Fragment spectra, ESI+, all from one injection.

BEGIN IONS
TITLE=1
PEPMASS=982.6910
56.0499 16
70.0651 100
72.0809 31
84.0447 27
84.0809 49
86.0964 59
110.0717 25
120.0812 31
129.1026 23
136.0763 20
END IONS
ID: Small ions: 136.0763 C8H10NO+, 129.1026 C6H13N2O+, 120.0812 C8H10N+, 86.0964 C5H12N+, 84.0809 C5H10N+, 84.0447 C4H6NO+, 72.0809 C4H10N+, 70.0651 C4H8N+, 56.0499 C3H6N+. Commonly read as 136.0763 (tyrosine immonium), 120.0812 (phenylalanine immonium), 86.0964 (leucine or isoleucine immonium), though other structures fit. Observed at 304 s.

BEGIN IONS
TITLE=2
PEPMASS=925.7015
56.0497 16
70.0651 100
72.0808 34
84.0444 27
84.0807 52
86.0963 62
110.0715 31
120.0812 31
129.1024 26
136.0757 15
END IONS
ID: Small ions: 136.0757 C8H10NO+, 129.1024 C6H13N2O+, 120.0812 C8H10N+, 110.0715 C5H8N3+, 86.0963 C5H12N+, 84.0807 C5H10N+, 84.0444 C4H6NO+, 72.0808 C4H10N+, 70.0651 C4H8N+, 56.0497 C3H6N+. Commonly read as 136.0757 (tyrosine immonium), 120.0812 (phenylalanine immonium), 110.0715 (histidine immonium), though other structures fit. Observed at 302 s.

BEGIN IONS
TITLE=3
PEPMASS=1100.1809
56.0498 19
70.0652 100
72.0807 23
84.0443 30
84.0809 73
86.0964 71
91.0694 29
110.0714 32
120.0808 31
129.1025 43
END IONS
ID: Small ions: 129.1025 C6H13N2O+, 120.0808 C8H10N+, 110.0714 C5H8N3+, 86.0964 C5H12N+, 84.0809 C5H10N+, 84.0443 C4H6NO+, 72.0807 C4H10N+, 70.0652 C4H8N+, 56.0498 C3H6N+. Commonly read as 120.0808 (phenylalanine immonium), 110.0714 (histidine immonium), 86.0964 (leucine or isoleucine immonium), though other structures fit. Observed at 304 s.

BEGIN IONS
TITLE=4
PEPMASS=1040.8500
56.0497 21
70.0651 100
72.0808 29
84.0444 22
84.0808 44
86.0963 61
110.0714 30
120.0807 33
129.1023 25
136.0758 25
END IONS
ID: Small ions: 136.0758 C8H10NO+, 129.1023 C6H13N2O+, 120.0807 C8H10N+, 110.0714 C5H8N3+, 86.0963 C5H12N+, 84.0808 C5H10N+, 84.0444 C4H6NO+, 72.0808 C4H10N+, 70.0651 C4H8N+, 56.0497 C3H6N+. Commonly read as 136.0758 (tyrosine immonium), 120.0807 (phenylalanine immonium), 110.0714 (histidine immonium), though other structures fit. Observed at 302 s.

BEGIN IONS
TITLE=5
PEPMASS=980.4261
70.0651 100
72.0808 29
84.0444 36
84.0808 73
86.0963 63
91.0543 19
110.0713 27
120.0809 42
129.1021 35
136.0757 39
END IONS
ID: Small ions: 136.0757 C8H10NO+, 129.1021 C6H13N2O+, 120.0809 C8H10N+, 110.0713 C5H8N3+, 91.0543 C7H7+, 86.0963 C5H12N+, 84.0808 C5H10N+, 84.0444 C4H6NO+, 72.0808 C4H10N+, 70.0651 C4H8N+. Commonly read as 136.0757 (tyrosine immonium), 120.0809 (phenylalanine immonium), 110.0713 (histidine immonium), though other structures fit. Observed at 301 s.

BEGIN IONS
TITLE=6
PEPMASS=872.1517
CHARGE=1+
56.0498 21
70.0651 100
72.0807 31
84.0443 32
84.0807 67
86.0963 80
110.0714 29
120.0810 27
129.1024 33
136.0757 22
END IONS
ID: Small ions: 136.0757 C8H10NO+, 129.1024 C6H13N2O+, 120.0810 C8H10N+, 110.0714 C5H8N3+, 86.0963 C5H12N+, 84.0807 C5H10N+, 84.0443 C4H6NO+, 72.0807 C4H10N+, 70.0651 C4H8N+, 56.0498 C3H6N+. Commonly read as 136.0757 (tyrosine immonium), 120.0810 (phenylalanine immonium), 110.0714 (histidine immonium), though other structures fit. Observed at 303 s.

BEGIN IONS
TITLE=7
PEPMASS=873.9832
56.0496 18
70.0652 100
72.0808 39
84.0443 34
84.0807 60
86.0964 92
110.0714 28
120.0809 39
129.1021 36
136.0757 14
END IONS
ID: Small ions: 136.0757 C8H10NO+, 129.1021 C6H13N2O+, 120.0809 C8H10N+, 110.0714 C5H8N3+, 86.0964 C5H12N+, 84.0807 C5H10N+, 84.0443 C4H6NO+, 72.0808 C4H10N+, 70.0652 C4H8N+, 56.0496 C3H6N+. Commonly read as 120.0809 (phenylalanine immonium), 110.0714 (histidine immonium), 86.0964 (leucine or isoleucine immonium), though other structures fit. Observed at 304 s.

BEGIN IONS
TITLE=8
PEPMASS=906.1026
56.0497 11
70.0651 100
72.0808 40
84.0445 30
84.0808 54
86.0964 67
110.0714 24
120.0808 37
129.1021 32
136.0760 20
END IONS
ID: Small ions: 136.0760 C8H10NO+, 129.1021 C6H13N2O+, 120.0808 C8H10N+, 110.0714 C5H8N3+, 86.0964 C5H12N+, 84.0808 C5H10N+, 84.0445 C4H6NO+, 72.0808 C4H10N+, 70.0651 C4H8N+, 56.0497 C3H6N+. Commonly read as 136.0760 (tyrosine immonium), 120.0808 (phenylalanine immonium), 110.0714 (histidine immonium), though other structures fit. Observed at 304 s.

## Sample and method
Organism or sample type: Mus musculus
Instrument: Q Exactive
Preparation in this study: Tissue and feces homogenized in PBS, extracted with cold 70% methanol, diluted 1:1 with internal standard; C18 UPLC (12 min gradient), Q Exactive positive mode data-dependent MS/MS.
Sample metadata: extract: 70% methanol; material: cecum
Title: BAAT knockout mouse metabolome
